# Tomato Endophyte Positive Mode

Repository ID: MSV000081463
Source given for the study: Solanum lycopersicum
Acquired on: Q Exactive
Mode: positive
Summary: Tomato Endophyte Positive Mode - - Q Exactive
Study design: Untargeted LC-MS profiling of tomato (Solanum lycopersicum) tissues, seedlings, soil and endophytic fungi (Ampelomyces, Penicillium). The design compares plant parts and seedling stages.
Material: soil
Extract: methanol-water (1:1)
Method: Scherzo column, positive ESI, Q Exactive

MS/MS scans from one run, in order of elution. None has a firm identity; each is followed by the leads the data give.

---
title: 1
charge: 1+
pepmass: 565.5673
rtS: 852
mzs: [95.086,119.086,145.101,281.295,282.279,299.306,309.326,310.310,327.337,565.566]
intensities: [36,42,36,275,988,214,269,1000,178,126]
assignment: [null,"C9H11+",null,"C18H37N2+","C18H36NO+","C18H39N2O+","C20H41N2+","C20H40NO+","C20H43N2O+","C36H73N2O2+ (precursor)"]
Likely N-[2-(hexadecanoylamino)ethyl]octadecanamide, CCCCCCCCCCCCCCCCCC(=O)NCCNC(=O)CCCCCCCCCCCCCCC or a close isomer (C36H72N2O2, [M+H]+). Class: Fatty Acyls.
Structure candidates for C36H72N2O2 [M+H]+, most likely first: N-[2-(hexadecanoylamino)ethyl]octadecanamide, CCCCCCCCCCCCCCCCCC(=O)NCCNC(=O)CCCCCCCCCCCCCCC, p=73%; other, p=27%

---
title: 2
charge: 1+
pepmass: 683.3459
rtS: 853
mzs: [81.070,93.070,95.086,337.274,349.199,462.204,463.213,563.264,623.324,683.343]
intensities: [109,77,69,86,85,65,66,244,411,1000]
Neutral losses: C2H4O2 to 623.324. By mass alone: 95.086 C7H11+, 93.070 C7H9+, 81.070 C6H9+.

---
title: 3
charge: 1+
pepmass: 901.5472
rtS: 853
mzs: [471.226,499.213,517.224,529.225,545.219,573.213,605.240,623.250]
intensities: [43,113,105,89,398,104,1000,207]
assignment: [null,null,null,null,"C33H29N4O4+","C34H29N4O5+","C35H33N4O6+","C35H35N4O7+"]
Likely formula C55H72N4O7 ([M+H]+, ion C55H73N4O7+).
Structure candidates for C55H72N4O7 [M+H]+, most likely first: C=Cc1c(C)c2cc3nc(c4c5[nH]c(cc6nc(cc1[nH]2)C(C=O)=C6CC)c(C)c5C(=O)C4(O)C(=O)OC)C(CCC(=O)OCC=C(C)CCCC(C)CCCC(C)CCCC(C)C)C3C, p=30%; C=Cc1c(C)c2cc3nc(c4c5[nH]c(cc6nc(cc1[nH]2)C(C=O)=C6CC)c(C)c5C(=O)C4C(=O)OC)C(CCC(=O)OCC=C(C)CCCC(C)CCCC(C)CCCC(C)C)C3(C)O (in silico), p=3%; other, p=67%

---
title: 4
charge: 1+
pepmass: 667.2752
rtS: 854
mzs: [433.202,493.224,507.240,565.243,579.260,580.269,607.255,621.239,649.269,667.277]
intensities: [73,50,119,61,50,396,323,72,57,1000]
assignment: [null,null,null,null,"C34H35N4O5+ loss of C3H4O3",null,"C35H35N4O6+ loss of C2H4O2",null,"C37H37N4O7+ loss of H2O","C37H39N4O8+ (precursor)"]
Likely formula C37H38N4O8 ([M+H]+, ion C37H39N4O8+).
Structure candidates for C37H38N4O8 [M+H]+, most likely first: CCC1=C(C)C2=NC1=CC1=C(C)C3=C(O)C(C)(C(=O)OC)C(=C4NC(=CC5=NC(=C2)C(C(=O)C(=O)OC)=C5C)C(C)C4CCC(=O)O)C3=N1 (in silico), p=4%; CCOC(=O)CCC1C2=NC(=CC3=NC(=CC4=NC(=CC5=NC6=C2C(O)(C(=O)OC)OC(=O)C6=C5C)C(CC)=C4C)C(C(C)=O)=C3C)C1C (in silico), p=3%; CCOC(=O)CCC1C2=NC(=CC3=NC(=CC4=NC(=CC5=NC6=C2C(O)(C(=O)OC)C(=O)C6=C5C=O)C(CC)C4C)C(C(C)=O)=C3C)C1C (in silico), p=3%; other, p=90%

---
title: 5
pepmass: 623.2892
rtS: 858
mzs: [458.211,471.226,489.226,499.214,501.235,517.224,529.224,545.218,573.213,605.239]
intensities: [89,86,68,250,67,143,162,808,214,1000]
assignment: [null,null,null,"C31H31O6+ loss of C5H8N4",null,"C32H29N4O3+ loss of C4H10O3","C33H29N4O3+ loss of C3H10O3","C33H29N4O4+ loss of C3H10O2",null,null]
Likely formula C36H38N4O6 ([M+H]+, ion C36H39N4O6+). This scan alone may not settle the call.
Structure candidates for C36H38N4O6 [M+H]+, most likely first: C=Cc1c(C)c2cc3nc(cc4nc(cc5[nH]c(cc1[nH]2)c(C)c5CCC(=O)O)C(CCC(=O)O)=C4C)C(C)=C3C(C)OC(C)=O, p=7%; C=Cc1c(C)c2cc3nc(cc4nc(cc5[nH]c(cc1[nH]2)c(C)c5C(C)OC(C)=O)C(C)=C4CCC(=O)O)C(CCC(=O)O)=C3C, p=4%; other, p=89%

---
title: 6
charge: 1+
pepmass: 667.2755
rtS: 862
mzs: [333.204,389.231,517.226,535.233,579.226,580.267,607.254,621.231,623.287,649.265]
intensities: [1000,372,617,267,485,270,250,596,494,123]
assignment: [null,null,null,null,"C33H31N4O6+ loss of C4H8O2",null,"C35H35N4O6+ loss of C2H4O2",null,"C36H39N4O6+ loss of CO2","C37H37N4O7+ loss of H2O"]
Likely formula C37H38N4O8 ([M+H]+, ion C37H39N4O8+). Class: Tetrapyrroles and derivatives. This scan alone may not settle the call.

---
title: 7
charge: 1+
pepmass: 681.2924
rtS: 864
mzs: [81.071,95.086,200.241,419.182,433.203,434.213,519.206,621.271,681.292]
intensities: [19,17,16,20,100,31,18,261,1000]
Neutral losses: C2H4O2 to 621.271. By mass alone: 95.086 C7H11+, 81.071 C6H9+.

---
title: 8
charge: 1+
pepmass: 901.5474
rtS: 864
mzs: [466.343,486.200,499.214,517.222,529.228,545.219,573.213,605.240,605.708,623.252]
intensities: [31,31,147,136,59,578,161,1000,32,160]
assignment: [null,null,null,null,null,"C33H29N4O4+","C34H29N4O5+","C35H33N4O6+",null,"C35H35N4O7+"]
Likely formula C55H72N4O7 ([M+H]+, ion C55H73N4O7+).
Structure candidates for C55H72N4O7 [M+H]+, most likely first: C=Cc1c(C)c2cc3nc(c4c5[nH]c(cc6nc(cc1[nH]2)C(C=O)=C6CC)c(C)c5C(=O)C4(O)C(=O)OC)C(CCC(=O)OCC=C(C)CCCC(C)CCCC(C)CCCC(C)C)C3C, p=30%; C=Cc1c(C)c2cc3nc(c4c5[nH]c(cc6nc(cc1[nH]2)C(C=O)=C6CC)c(C)c5C(=O)C4C(=O)OC)C(CCC(=O)OCC=C(C)CCCC(C)CCCC(C)CCCC(C)C)C3(C)O (in silico), p=3%; other, p=67%

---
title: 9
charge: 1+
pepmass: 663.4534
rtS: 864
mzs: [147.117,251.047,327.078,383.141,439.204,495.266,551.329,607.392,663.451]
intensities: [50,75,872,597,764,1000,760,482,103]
Candidate ion formulas, none certain: C42H64O4P+ (score 0.41, explains 88%); C44H59N2O3+ (score 0.08, explains 86%). Neutral losses: C4H8 to 607.392.

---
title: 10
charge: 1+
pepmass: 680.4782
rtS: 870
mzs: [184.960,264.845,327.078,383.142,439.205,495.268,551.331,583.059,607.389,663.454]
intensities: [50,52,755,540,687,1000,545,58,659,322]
assignment: [null,null,"C18H16O4P+","C22H24O4P+","C26H32O4P+","C30H40O4P+ loss of C12H27N","C34H48O4P+ loss of C8H19N",null,"C38H56O4P+ loss of C4H11N","C42H64O4P+ loss of NH3"]
[M+NH4]+ of C42H63O4P, probably Tris(2,4-di-tert-butylphenyl)phosphate, CC(C)(C)c1ccc(OP(=O)(Oc2ccc(C(C)(C)C)cc2C(C)(C)C)Oc2ccc(C(C)(C)C)cc2C(C)(C)C)c(C(C)(C)C)c1.
Structure candidates for C42H63O4P [M+NH4]+, most likely first: Tris(2,4-di-tert-butylphenyl)phosphate, CC(C)(C)c1ccc(OP(=O)(Oc2ccc(C(C)(C)C)cc2C(C)(C)C)Oc2ccc(C(C)(C)C)cc2C(C)(C)C)c(C(C)(C)C)c1, p=83%; other, p=17%

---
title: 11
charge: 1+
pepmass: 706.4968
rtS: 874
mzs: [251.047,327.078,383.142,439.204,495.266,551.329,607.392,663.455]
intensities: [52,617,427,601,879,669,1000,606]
Candidate ion formulas, none certain: C44H69NO4P+ (score 0.08, explains 98%).

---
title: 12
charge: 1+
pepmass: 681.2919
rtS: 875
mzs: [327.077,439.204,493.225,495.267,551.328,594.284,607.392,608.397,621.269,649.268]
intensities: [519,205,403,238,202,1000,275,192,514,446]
assignment: ["C20H11N2O3+",null,null,null,null,null,null,null,"C36H37N4O6+ loss of C2H4O2","C37H37N4O7+ loss of CH4O"]
Best ion formula, uncertain: C38H41N4O8+.

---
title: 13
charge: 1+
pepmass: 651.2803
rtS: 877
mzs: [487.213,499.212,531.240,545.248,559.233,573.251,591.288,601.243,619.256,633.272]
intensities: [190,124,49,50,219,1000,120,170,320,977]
assignment: [null,null,null,null,"C34H31N4O4+ loss of C3H8O3","C35H33N4O4+ loss of C2H6O3",null,"C36H33N4O5+ loss of CH6O2","C36H35N4O6+ loss of CH4O","C37H37N4O6+ loss of H2O"]
Best ion formula, uncertain: C37H39N4O7+. This scan alone may not settle the call.

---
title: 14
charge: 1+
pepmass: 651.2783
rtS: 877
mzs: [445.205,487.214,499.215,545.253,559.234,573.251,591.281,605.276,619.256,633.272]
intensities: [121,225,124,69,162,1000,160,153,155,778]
assignment: [null,null,null,null,"C34H31N4O4+ loss of C3H8O3","C35H33N4O4+ loss of C2H6O3",null,"C36H37N4O5+ loss of CH2O2","C36H35N4O6+ loss of CH4O","C37H37N4O6+ loss of H2O"]
Best ion formula, uncertain: C37H39N4O7+. This scan alone may not settle the call.

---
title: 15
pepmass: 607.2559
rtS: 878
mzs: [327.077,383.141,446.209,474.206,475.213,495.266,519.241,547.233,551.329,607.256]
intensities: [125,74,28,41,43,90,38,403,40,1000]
assignment: ["C20H11N2O3+","C24H19N2O3+","C26H28N3O4+ loss of C9H7NO2","C32H28NO3+ loss of C3H7N3O3","C30H27N4O2+ loss of C5H8O4","C32H35N2O3+ loss of C3N2O3","C32H31N4O3+ loss of C3H4O3","C33H31N4O4+ loss of C2H4O2",null,"C35H35N4O6+ (precursor)"]
Likely formula C35H34N4O6 ([M+H]+, ion C35H35N4O6+). Class: Tetrapyrroles and derivatives.
Structure candidates for C35H34N4O6 [M+H]+, most likely first: C=Cc1c(C)c2cc3nc(cc4[nH]c(cc5nc(cc1[nH]2)C(C)=C5CCC(=O)O)c(C)c4C=CC(=O)O)C(CCC(=O)O)=C3C, p=45%; other, p=55%

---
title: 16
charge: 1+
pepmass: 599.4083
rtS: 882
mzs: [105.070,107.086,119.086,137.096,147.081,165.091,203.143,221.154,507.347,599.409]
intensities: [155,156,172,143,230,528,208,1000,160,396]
assignment: ["C8H9+","C8H11+","C9H11+","C9H13O+","C10H11O+","C10H13O2+","C14H19O+","C14H21O2+","C33H47O4+ loss of C7H8","C40H55O4+ (precursor)"]
Best ion formula, uncertain: C40H55O4+.

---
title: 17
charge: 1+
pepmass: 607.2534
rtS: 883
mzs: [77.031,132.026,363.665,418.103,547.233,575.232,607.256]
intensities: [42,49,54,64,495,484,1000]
assignment: [null,null,null,"C22H16N3O6+ loss of C13H19N","C33H31N4O4+ loss of C2H4O2","C34H31N4O5+ loss of CH4O","C35H35N4O6+ (precursor)"]
Likely formula C35H34N4O6 ([M+H]+, ion C35H35N4O6+). Class: Tetrapyrroles and derivatives. This scan alone may not settle the call.
Structure candidates for C35H34N4O6 [M+H]+, most likely first: C=Cc1c(C)c2cc3nc(cc4[nH]c(cc5nc(cc1[nH]2)C(C)=C5CCC(=O)O)c(C)c4C=CC(=O)O)C(CCC(=O)O)=C3C, p=30%; other, p=70%

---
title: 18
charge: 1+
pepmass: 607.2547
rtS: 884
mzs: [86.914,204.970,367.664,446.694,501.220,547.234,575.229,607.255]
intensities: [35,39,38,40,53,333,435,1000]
assignment: [null,null,null,null,"C33H29N2O3+ loss of C2H6N2O3","C33H31N4O4+ loss of C2H4O2","C34H31N4O5+ loss of CH4O","C35H35N4O6+ (precursor)"]
Likely formula C35H34N4O6 ([M+H]+, ion C35H35N4O6+). Class: Tetrapyrroles and derivatives. This scan alone may not settle the call.
Structure candidates for C35H34N4O6 [M+H]+, most likely first: C=Cc1c(C)c2cc3nc(cc4[nH]c(cc5nc(cc1[nH]2)C(C)=C5CCC(=O)O)c(C)c4C=CC(=O)O)C(CCC(=O)O)=C3C, p=30%; other, p=70%

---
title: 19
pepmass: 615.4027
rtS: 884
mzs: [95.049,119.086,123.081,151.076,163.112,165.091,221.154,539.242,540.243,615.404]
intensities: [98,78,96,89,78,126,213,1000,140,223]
By mass alone: 163.112 C11H15O+, 123.081 C8H11O+, 119.086 C9H11+, 95.049 C6H7O+.

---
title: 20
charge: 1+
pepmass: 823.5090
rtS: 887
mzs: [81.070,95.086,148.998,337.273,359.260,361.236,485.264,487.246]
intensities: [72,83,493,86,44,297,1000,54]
By mass alone: 95.086 C7H11+, 81.070 C6H9+.

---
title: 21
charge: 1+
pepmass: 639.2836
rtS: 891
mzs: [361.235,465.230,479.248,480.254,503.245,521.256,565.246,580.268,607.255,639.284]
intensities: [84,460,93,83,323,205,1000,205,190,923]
assignment: [null,null,"C35H31N2+ loss of CH8N2O7","C32H34NO3+ loss of C4H5N3O4",null,null,"C33H33N4O5+ loss of C3H6O2",null,"C35H35N4O6+ loss of CH4O","C36H39N4O7+ (precursor)"]
Best ion formula, uncertain: C36H39N4O7+.

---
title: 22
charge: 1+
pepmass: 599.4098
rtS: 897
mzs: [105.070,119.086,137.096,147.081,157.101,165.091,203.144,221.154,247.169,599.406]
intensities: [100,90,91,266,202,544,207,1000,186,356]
assignment: ["C8H9+","C9H11+","C9H13O+","C10H11O+","C12H13+","C10H13O2+","C14H19O+","C14H21O2+","C16H23O2+","C40H55O4+ (precursor)"]
Best ion formula, uncertain: C40H55O4+.

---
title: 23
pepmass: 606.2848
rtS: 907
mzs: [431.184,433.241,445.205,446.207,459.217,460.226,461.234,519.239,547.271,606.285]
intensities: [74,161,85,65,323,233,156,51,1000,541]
Candidate ion formulas, none certain: C30H44N3O8S+ (score 0.10, explains 98%). Neutral losses: C6H10O4 to 460.226.

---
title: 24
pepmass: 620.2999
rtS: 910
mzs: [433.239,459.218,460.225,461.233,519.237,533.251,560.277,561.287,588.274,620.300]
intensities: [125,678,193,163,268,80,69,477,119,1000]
Neutral losses: CH4O to 588.274, C2H4O2 to 560.277.

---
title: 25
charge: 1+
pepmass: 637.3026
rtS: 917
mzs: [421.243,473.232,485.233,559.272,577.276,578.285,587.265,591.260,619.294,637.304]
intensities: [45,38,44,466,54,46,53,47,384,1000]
assignment: [null,null,null,"C35H35N4O3+ loss of C2H6O3",null,null,"C36H35N4O4+ loss of CH6O2","C35H35N4O5+ loss of C2H6O","C37H39N4O5+ loss of H2O","C37H41N4O6+ (precursor)"]
Likely formula C37H40N4O6 ([M+H]+, ion C37H41N4O6+). Class: Tetrapyrroles and derivatives.

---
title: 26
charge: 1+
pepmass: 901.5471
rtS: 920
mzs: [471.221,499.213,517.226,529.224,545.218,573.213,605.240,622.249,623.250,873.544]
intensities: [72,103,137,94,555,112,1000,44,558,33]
assignment: [null,null,null,null,"C33H29N4O4+","C34H29N4O5+","C35H33N4O6+",null,"C35H35N4O7+",null]
Likely formula C55H72N4O7 ([M+H]+, ion C55H73N4O7+).
Structure candidates for C55H72N4O7 [M+H]+, most likely first: C=Cc1c(C)c2cc3nc(c4c5[nH]c(cc6nc(cc1[nH]2)C(C=O)=C6CC)c(C)c5C(=O)C4(O)C(=O)OC)C(CCC(=O)OCC=C(C)CCCC(C)CCCC(C)CCCC(C)C)C3C, p=30%; C=Cc1c(C)c2cc3nc(c4c5[nH]c(cc6nc(cc1[nH]2)C(C=O)=C6CC)c(C)c5C(=O)C4C(=O)OC)C(CCC(=O)OCC=C(C)CCCC(C)CCCC(C)CCCC(C)C)C3(C)O (in silico), p=3%; other, p=67%

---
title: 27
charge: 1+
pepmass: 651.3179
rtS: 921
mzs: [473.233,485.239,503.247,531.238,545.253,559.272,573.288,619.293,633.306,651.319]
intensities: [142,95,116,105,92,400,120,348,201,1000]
assignment: [null,"C25H33N4O6+ loss of C13H10",null,"C33H31N4O3+ loss of C5H12O3",null,"C35H35N4O3+ loss of C3H8O3","C36H37N4O3+ loss of C2H6O3","C37H39N4O5+ loss of CH4O","C38H41N4O5+ loss of H2O","C38H43N4O6+ (precursor)"]
Likely formula C38H42N4O6 ([M+H]+, ion C38H43N4O6+). Class: Tetrapyrroles and derivatives.

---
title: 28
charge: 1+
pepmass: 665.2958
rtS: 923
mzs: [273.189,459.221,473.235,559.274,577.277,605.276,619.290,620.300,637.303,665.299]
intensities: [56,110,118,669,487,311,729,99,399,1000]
Candidate ion formulas, none certain: C29H49N2O13S+ (score 0.15, explains 92%). Neutral losses: CO to 637.303, CH2O2 to 619.290, C2H4O2 to 605.276.

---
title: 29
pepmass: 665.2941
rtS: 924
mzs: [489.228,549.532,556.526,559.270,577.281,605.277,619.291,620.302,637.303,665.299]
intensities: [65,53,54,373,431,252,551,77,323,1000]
Candidate ion formulas, none certain: C37H45O11+ (score 0.37, explains 80%). Neutral losses: CH2O2 to 619.291.

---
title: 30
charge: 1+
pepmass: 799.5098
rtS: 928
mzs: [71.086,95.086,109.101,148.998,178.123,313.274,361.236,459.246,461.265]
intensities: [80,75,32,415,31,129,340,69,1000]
By mass alone: 95.086 C7H11+, 71.086 C5H11+.

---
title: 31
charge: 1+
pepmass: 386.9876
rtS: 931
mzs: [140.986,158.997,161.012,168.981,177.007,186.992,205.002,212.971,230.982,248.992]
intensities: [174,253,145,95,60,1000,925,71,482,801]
Likely metal adduct ion.

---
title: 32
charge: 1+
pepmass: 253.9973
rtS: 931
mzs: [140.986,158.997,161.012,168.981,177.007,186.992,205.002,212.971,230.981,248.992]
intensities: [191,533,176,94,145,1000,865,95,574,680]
Likely metal adduct ion.

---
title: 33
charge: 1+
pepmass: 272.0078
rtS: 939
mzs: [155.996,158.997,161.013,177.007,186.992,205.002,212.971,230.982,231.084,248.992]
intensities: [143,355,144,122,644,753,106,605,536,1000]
Likely metal adduct ion.

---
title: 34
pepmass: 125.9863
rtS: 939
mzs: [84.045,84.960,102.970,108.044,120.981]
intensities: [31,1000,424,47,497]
Probably not a sample metabolite as such: calcium adduct ion, CaC3H4NO2+.
